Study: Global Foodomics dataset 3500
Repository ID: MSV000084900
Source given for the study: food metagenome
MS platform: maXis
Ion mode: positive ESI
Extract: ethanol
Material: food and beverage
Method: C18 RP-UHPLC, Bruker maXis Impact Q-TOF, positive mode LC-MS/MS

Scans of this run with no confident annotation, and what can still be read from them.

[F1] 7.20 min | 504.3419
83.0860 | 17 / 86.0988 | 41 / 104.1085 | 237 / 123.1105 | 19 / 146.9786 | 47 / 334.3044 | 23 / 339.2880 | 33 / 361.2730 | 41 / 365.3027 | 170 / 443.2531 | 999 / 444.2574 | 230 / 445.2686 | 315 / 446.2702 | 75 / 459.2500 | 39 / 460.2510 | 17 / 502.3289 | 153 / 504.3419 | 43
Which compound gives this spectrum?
Ion formula C24H52NNaO6P+; adduct and structure open. This scan alone may not settle the call. Much of the strong signal is not assigned to this ion.

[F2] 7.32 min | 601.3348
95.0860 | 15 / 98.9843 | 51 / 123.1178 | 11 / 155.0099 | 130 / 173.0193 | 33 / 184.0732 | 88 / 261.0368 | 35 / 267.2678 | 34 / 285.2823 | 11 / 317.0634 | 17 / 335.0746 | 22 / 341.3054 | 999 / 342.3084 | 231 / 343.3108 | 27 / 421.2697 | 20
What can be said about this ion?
Probably LPI 18:0, C27H53O12P, as [M+H]+.
Peaks: 341.3054 C21H41O3+ | 155.0099 C3H8O5P+ | 98.9843 H4O4P+

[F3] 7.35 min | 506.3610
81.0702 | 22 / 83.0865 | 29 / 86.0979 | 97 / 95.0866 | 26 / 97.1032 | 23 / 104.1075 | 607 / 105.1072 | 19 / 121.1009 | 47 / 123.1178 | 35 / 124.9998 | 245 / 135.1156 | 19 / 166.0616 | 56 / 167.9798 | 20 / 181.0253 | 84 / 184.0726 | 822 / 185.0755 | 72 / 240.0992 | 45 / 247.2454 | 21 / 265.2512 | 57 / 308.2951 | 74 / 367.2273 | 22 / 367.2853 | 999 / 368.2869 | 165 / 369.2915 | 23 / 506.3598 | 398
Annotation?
Ion formula C26H53NO6P+; adduct and structure open. Class: Glycerophospholipids.
Peaks: 506.3598 precursor | 308.2951 C20H38NO+ | 240.0992 C8H19NO5P+ | 184.0726 C5H15NO4P+ | 181.0253 C5H10O5P+ | 124.9998 C2H6O4P+ | 121.1009 C9H13+ | 104.1075 C5H14NO+

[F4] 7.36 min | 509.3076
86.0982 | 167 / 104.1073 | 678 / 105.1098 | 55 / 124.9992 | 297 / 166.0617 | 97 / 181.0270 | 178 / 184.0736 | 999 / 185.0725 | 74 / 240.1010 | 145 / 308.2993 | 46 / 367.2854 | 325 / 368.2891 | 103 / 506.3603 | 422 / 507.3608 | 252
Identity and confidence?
Ion formula probably C24H47NO8P+. Class: Glycerophospholipids. What was isolated is the M+1 isotope of that ion.

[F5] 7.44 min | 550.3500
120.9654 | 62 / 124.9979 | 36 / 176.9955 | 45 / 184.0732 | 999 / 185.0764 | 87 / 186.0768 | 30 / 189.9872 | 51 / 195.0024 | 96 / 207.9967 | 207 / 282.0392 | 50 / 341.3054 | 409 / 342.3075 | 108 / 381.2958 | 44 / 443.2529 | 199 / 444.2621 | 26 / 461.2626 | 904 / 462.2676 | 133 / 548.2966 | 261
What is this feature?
Ion formula probably C27H53NO8P+. This scan alone may not settle the call.

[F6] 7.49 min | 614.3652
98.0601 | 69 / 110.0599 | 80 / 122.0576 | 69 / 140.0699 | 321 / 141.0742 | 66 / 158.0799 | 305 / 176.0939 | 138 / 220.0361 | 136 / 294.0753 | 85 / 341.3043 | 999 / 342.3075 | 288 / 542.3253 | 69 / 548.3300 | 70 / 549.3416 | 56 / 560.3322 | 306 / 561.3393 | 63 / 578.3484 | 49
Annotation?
Losses from the precursor: 3 H2O to 560.3322. Small ions: 110.0599 C6H8NO+, 98.0601 C5H8NO+. Formula: undetermined. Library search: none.

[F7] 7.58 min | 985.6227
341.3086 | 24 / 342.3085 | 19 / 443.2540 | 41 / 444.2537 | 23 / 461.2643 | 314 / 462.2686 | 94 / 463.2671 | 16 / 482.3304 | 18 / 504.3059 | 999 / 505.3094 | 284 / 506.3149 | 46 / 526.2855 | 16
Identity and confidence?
Ion formula probably C46H96N2NaO14P2+.
Peaks: 504.3059 C23H48NNaO7P+

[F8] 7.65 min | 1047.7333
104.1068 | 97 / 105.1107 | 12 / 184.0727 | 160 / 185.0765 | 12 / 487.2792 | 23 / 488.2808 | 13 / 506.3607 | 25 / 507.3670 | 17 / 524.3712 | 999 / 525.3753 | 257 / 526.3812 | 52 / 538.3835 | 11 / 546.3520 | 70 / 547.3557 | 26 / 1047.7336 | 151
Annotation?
Ion formula C52H109N2O14P2+; adduct and structure open. Much of the strong signal is not assigned to this ion.

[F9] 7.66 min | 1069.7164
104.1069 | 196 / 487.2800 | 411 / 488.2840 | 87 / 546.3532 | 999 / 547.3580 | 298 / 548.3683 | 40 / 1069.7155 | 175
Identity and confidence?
Ion formula C52H108N2NaO14P2+; adduct and structure open. Much of the strong signal is not assigned to this ion.

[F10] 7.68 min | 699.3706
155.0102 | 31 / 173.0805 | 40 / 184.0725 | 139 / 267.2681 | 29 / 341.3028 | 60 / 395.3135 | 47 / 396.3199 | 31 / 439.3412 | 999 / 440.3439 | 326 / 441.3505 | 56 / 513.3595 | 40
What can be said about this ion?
A weak lead: PI 23:1;O, C32H59O14P, [M+H]+.
Peaks: 441.3505 C26H50O3P+ | 439.3412 C26H47O5+ | 184.0725 C9H12O4+• | 173.0805 C8H13O4+

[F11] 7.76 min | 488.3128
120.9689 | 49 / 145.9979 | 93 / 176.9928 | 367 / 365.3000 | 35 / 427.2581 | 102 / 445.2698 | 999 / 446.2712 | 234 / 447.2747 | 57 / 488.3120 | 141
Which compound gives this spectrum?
Probably LPE O-18:1, C23H48NO6P, as [M+Na]+.
Peaks: 488.3120 precursor | 445.2698 C21H43NaO6P+ | 427.2581 C21H41NaO5P+ | 176.9928 C3H7NaO5P+ | 145.9979 C2H6NNaO3P+ | 120.9689 C2H2O4P+

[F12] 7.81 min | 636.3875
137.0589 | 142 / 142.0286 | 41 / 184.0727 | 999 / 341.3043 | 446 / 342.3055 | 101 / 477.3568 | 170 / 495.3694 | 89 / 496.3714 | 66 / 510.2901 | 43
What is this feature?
Ion formula probably C31H59NO10P+.
Peaks: 495.3694 C29H51O6+ | 477.3568 C29H49O5+ | 341.3043 C21H41O3+ | 184.0727 C5H15NO4P+ | 137.0589 C8H9O2+

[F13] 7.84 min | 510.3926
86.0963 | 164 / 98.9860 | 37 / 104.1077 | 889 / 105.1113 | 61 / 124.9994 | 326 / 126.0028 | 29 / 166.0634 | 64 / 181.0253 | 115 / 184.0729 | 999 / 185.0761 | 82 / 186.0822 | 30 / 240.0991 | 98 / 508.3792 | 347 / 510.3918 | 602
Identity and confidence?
C26H57NO6P+; most likely C26H56NO6P as [M+H]+. No structure assigned. Class: Glycerophospholipids.
Peaks: 510.3918 precursor | 240.0991 C8H19NO5P+ | 184.0729 C5H15NO4P+ | 181.0253 C5H10O5P+ | 166.0634 C5H13NO3P+ | 124.9994 C2H6O4P+ | 104.1077 C5H14NO+ | 86.0963 C5H12N+

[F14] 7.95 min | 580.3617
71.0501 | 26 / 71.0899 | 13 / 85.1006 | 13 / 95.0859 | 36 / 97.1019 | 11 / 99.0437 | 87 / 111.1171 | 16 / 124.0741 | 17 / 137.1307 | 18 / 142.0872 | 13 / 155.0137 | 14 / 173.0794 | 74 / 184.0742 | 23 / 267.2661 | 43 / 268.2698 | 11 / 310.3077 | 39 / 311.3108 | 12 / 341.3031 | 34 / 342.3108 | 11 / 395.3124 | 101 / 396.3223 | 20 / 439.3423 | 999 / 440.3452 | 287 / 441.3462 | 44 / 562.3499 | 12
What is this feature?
Ion formula C28H55NO9P+; adduct and structure open. Class: Glycerophospholipids. This scan alone may not settle the call.
Peaks: 439.3423 C26H47O5+ | 99.0437 C5H7O2+

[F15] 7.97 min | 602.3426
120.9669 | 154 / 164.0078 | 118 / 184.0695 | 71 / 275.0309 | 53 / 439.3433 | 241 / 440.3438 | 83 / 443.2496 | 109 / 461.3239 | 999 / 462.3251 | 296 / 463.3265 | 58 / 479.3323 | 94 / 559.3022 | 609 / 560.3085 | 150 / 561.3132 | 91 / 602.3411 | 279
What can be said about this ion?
Ion formula probably C28H54NNaO9P+. Class: Glycerophospholipids.
Peaks: 602.3411 precursor | 559.3022 C26H49NaO9P+ | 479.3323 C26H48NaO6+ | 461.3239 C26H46NaO5+ | 439.3433 C26H47O5+ | 164.0078 C2H8NNaO4P+

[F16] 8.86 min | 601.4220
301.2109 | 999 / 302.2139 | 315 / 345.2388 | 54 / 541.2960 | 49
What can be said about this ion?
Ion formula probably C40H57O4+. This scan alone may not settle the call. Much of the strong signal is not assigned to this ion.

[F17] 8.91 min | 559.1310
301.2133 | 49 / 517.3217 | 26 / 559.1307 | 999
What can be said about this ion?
Reads as siloxane background ion. This scan alone may not settle the call.

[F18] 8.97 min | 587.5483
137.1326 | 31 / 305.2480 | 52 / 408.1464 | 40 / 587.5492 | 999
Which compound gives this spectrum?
Ion formula probably C36H72N2NaO2+. This ion alone may not settle the call.
Peaks: 587.5492 precursor | 305.2480 C20H33O2+ | 137.1326 C10H17+

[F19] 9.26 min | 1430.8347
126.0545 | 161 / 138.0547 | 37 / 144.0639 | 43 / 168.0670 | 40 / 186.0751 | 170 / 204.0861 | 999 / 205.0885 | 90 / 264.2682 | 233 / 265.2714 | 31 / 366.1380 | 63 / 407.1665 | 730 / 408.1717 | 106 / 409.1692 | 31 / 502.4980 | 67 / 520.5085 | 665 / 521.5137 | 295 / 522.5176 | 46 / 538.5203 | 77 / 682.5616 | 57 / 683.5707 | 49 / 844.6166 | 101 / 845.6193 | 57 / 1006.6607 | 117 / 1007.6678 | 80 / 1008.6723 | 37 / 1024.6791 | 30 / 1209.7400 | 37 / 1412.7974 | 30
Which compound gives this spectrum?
[M+H]+ of C68H123N3O28; a weak lead is i-Forssman d18:1/16:0, CCCCCCCCCCCCCC=CC(O)C(COC1OC(CO)C(OC2OC(CO)C(O)C(OC3OC(CO)C(O)C(OC4OC(CO)C(O)C(OC5OC(CO)C(O)C(O)C5NC(C)=O)C4NC(C)=O)C3O)C2O)C(O)C1O)NC(=O)CCCCCCCCCCCCCCC or something close to it.
Candidates for C68H123N3O28 [M+H]+, with the chance of each: Forssman d18:1/16:0, CCCCCCCCCCCCCC=CC(O)C(COC1OC(CO)C(OC2OC(CO)C(OC3OC(CO)C(O)C(OC4OC(CO)C(O)C(OC5OC(CO)C(O)C(O)C5NC(C)=O)C4NC(C)=O)C3O)C(O)C2O)C(O)C1O)NC(=O)CCCCCCCCCCCCCCC, p=19% | i-Forssman d18:1/16:0, CCCCCCCCCCCCCC=CC(O)C(COC1OC(CO)C(OC2OC(CO)C(O)C(OC3OC(CO)C(O)C(OC4OC(CO)C(O)C(OC5OC(CO)C(O)C(O)C5NC(C)=O)C4NC(C)=O)C3O)C2O)C(O)C1O)NC(=O)CCCCCCCCCCCCCCC, p=17% | CCCCCCCCCCCCCC=CC(O)C(COC1OC(CO)C(OC2OC(CO)C(OC3OC(CO)C(O)C(OC4OC(COC5OC(CO)C(O)C(O)C5NC(C)=O)C(O)C(O)C4NC(C)=O)C3O)C(O)C2O)C(O)C1O)NC(=O)CCCCCCCCCCCCCCC, p=4% | other, p=60%
Peaks: 1006.6607 C47H96N3O19+ | 502.4980 C34H64NO+ | 407.1665 C16H27N2O10+ | 366.1380 C14H24NO10+ | 264.2682 C18H34N+ | 204.0861 C8H14NO5+ | 186.0751 C8H12NO4+ | 126.0545 C6H8NO2+
